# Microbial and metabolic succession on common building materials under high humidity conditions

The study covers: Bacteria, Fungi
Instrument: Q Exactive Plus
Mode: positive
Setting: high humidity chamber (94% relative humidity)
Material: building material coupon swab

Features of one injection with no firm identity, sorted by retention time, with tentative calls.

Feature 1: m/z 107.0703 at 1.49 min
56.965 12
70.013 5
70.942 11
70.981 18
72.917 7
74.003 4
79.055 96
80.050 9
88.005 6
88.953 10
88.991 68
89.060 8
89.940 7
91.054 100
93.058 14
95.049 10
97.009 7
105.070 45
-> Composition C4H11O3+; not identified further. This scan alone may not settle the call. Much of the strong signal is not assigned to this ion.

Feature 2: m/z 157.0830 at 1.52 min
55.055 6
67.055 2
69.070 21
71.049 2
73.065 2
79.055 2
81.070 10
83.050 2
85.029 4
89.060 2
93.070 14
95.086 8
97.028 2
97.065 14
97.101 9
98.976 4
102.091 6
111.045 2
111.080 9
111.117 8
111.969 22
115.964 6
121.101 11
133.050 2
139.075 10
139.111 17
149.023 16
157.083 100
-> Ion formula probably C6H14NaO3+. This scan alone may not settle the call.

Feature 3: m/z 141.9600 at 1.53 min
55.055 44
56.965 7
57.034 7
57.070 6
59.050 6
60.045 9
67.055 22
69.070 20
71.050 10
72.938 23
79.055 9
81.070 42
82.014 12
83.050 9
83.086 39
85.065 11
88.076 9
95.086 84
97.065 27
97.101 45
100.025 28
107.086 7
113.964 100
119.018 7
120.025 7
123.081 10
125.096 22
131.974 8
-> Formula: undetermined. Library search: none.

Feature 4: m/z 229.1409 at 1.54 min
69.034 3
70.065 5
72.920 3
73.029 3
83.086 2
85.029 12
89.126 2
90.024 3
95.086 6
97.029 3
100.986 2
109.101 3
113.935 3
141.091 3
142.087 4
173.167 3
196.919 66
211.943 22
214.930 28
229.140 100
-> Ion formula probably C10H22NaO4+. This ion alone may not settle the call.

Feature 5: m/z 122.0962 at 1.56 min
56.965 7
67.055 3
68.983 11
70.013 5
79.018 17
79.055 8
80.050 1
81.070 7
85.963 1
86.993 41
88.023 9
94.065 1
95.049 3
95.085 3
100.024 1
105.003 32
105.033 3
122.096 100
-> Composition C8H12N+; not identified further. This scan alone may not settle the call. Much of the strong signal is not assigned to this ion.

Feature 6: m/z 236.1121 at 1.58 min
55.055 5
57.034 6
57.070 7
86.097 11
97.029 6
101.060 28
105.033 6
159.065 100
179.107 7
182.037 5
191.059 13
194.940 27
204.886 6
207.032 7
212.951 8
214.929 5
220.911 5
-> [M+NH4]+ of C9H14O6; a weak lead is triacetin, CC(=O)OCC(COC(C)=O)OC(C)=O or something close to it. Estimated probability 0.63.
Chance of each structure for C9H14O6 [M+NH4]+: triacetin, CC(=O)OCC(COC(C)=O)OC(C)=O 43%; not listed 57%
Peaks: 159.065 = C7H11O4+ loss of C2H7NO2; 105.033 = C7H5O+ loss of C2H13NO5; 101.060 = C5H9O2+ loss of C4H9NO4; 97.029 = C5H5O2+ loss of C4H13NO4; 57.070 = C4H9+ loss of C5H9NO6; 57.034 = C3H5O+ loss of C6H13NO5; 55.055 = C4H7+ loss of C5H11NO6

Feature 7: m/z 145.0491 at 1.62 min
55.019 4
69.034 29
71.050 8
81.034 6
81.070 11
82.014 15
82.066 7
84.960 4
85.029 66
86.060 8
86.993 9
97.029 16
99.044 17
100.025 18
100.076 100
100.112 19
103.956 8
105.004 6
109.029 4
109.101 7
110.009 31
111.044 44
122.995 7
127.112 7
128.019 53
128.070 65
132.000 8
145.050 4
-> Composition C6H9O4+; not identified further. May be an in-source fragment.

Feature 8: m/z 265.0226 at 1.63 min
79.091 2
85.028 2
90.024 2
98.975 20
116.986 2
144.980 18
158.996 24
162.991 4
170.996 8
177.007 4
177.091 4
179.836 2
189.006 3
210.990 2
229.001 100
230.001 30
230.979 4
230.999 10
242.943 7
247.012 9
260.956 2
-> Probably not a sample metabolite as such: calcium adduct ion, CaC7H13O8+. This scan alone may not settle the call. Estimated probability 0.95.

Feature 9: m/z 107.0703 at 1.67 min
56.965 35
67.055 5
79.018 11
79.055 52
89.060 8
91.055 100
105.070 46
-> Composition C4H11O3+; not identified further. Much of the strong signal is not assigned to this ion.

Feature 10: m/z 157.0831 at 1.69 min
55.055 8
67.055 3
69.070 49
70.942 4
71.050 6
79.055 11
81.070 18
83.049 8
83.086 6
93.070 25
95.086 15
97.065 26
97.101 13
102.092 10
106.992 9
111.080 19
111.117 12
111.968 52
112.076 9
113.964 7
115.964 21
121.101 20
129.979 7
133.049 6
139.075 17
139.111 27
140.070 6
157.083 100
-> Ion formula probably C6H14NaO3+. This scan alone may not settle the call.

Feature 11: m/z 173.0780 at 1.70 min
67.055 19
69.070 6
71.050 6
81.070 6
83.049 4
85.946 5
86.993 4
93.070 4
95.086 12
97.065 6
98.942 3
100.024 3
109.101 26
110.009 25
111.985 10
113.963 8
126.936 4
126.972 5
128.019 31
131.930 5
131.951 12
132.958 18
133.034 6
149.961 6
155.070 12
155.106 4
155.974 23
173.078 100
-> Likely formula C6H14O4 ([M+Na]+, ion C6H14NaO4+). Much of the strong signal is not assigned to this ion.

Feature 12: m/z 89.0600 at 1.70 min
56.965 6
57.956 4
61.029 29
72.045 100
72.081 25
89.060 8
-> Composition C4H9O2+; not identified further. This scan alone may not settle the call. Much of the strong signal is not assigned to this ion.

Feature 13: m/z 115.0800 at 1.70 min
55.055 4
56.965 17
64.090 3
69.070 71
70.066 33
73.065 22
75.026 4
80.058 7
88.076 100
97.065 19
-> Formula: undetermined. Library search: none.

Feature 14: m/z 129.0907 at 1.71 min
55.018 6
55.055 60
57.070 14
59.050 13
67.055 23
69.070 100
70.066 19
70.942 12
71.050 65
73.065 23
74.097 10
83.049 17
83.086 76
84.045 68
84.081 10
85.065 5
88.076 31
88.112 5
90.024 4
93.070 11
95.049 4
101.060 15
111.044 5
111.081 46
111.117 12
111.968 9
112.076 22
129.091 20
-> Neutral losses: H2O to 111.081, CH2O2 to 83.086, C2H6O to 83.049, C2H4O2 to 69.070. Fragments with one fitting formula: 111.081 C7H11O+, 101.060 C5H9O2+, 88.076 C4H10NO+, 85.065 C5H9O+, 84.081 C5H10N+, 84.045 C4H6NO+, 83.086 C6H11+, 83.049 C5H7O+, 73.065 C4H9O+, 71.050 C4H7O+, 70.066 C4H8N+, 69.070 C5H9+, 67.055 C5H7+, 59.050 C3H7O+, 57.070 C4H9+, 55.055 C4H7+, 55.018 C3H3O+. Commonly read as 84.045 (glutamate or glutamine fragment), 70.066 (proline immonium), though other structures fit. Formula: undetermined. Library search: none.

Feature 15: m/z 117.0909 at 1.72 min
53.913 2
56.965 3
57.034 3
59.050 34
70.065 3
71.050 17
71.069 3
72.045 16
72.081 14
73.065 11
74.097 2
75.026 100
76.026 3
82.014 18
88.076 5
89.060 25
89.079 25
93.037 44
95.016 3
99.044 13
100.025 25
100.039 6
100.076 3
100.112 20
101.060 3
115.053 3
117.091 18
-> Likely formula C6H12O2 ([M+H]+, ion C6H13O2+). Much of the strong signal is not assigned to this ion.

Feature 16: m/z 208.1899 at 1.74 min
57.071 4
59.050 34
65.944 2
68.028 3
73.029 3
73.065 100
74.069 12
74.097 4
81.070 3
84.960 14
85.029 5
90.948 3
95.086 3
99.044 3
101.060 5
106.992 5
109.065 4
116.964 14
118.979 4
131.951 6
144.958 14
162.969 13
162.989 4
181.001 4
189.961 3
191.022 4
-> Likely formula C10H22O3 ([M+NH4]+, ion C10H26NO3+). Class: Organooxygen compounds. Estimated probability 0.81.
Peaks: 101.060 = C5H9O2+ loss of C5H17NO; 73.065 = C4H9O+ loss of C6H17NO2; 59.050 = C3H7O+ loss of C7H19NO2

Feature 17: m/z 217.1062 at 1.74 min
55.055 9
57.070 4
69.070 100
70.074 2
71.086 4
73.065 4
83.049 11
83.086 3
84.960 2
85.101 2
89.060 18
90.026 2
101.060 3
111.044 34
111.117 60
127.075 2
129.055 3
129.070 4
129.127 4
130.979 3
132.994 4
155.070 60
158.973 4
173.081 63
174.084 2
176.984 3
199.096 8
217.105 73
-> Tentative formulas, best first: C10H17O5+ 0.82; C9H14N4NaO+ 0.18. Under C10H17O5+: fragment formulas: 199.096 C10H15O4+, 173.081 C8H13O4+, 155.070 C8H11O3+, 111.117 C8H15+, 111.044 C6H7O2+, 89.060 C4H9O2+, 83.049 C5H7O+, 69.070 C5H9+, 55.055 C4H7+. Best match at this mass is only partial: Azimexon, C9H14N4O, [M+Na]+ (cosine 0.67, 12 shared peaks).

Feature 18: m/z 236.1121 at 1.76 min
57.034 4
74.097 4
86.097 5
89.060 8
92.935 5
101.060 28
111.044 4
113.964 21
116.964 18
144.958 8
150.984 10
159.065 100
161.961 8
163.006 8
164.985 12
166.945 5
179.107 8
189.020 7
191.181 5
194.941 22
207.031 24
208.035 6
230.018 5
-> [M+NH4]+ of C9H14O6; best candidate, uncertain: triacetin, CC(=O)OCC(COC(C)=O)OC(C)=O. Estimated probability 0.55.
Chance of each structure for C9H14O6 [M+NH4]+: triacetin, CC(=O)OCC(COC(C)=O)OC(C)=O 55%; 1,1-diacetyloxypropan-2-yl acetate, CC(=O)OC(C)C(OC(C)=O)OC(C)=O 8%; not listed 37%
Peaks: 159.065 = C7H11O4+ loss of C2H7NO2; 111.044 = C6H7O2+ loss of C3H11NO4; 101.060 = C5H9O2+ loss of C4H9NO4; 89.060 = C4H9O2+ loss of C5H9NO4; 57.034 = C3H5O+ loss of C6H13NO5

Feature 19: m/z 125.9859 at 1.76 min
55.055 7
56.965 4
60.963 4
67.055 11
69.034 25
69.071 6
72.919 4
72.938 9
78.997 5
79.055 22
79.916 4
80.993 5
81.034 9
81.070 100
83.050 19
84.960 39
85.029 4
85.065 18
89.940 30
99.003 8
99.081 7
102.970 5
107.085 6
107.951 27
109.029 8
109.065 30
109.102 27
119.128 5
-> Formula: undetermined. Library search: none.
